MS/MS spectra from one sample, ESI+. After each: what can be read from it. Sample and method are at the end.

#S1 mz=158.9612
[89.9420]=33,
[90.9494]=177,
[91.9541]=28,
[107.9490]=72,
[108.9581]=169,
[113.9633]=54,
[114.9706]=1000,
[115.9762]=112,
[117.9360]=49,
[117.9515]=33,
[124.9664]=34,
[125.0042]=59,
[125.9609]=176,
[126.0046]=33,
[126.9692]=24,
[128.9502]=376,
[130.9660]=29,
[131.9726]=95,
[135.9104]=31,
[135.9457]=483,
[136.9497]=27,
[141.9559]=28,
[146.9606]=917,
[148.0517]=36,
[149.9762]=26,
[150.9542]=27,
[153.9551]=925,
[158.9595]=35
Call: Likely inorganic or metal-containing ion. Retention 13.0 min.

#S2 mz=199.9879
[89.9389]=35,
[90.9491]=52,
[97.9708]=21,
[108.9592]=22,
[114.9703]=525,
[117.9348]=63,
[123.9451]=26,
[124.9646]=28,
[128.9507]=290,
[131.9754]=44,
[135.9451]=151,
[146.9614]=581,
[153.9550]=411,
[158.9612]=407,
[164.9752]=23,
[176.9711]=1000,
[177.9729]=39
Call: Likely inorganic or metal-containing ion. Retention 13.0 min.

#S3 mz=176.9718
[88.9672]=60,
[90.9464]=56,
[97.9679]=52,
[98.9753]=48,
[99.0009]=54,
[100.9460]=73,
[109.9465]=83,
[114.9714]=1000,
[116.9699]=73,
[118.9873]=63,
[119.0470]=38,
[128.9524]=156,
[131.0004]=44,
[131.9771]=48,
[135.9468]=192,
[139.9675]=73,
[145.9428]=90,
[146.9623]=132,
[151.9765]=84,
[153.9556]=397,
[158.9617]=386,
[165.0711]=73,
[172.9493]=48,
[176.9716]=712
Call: Likely inorganic or metal-containing ion. Retention 13.0 min.

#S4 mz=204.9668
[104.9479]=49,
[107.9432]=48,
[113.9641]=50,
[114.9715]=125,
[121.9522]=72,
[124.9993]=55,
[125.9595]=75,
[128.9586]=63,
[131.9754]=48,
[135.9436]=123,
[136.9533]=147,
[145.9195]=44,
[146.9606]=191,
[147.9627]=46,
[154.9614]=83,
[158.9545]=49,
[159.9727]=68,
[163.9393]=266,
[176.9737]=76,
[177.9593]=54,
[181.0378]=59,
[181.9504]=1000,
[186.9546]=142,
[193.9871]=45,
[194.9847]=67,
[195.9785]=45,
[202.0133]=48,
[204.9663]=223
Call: Likely inorganic or metal-containing ion. Retention 13.0 min.

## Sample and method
Sample origin: Homo sapiens
Acquired on: maXis
Study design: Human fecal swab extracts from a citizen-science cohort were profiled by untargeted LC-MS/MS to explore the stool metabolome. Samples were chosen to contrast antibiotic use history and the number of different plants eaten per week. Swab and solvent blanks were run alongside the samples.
Extract: 90% ethanol
Material: feces (swab extract)
Data set: AMG 500 09202016
Tags: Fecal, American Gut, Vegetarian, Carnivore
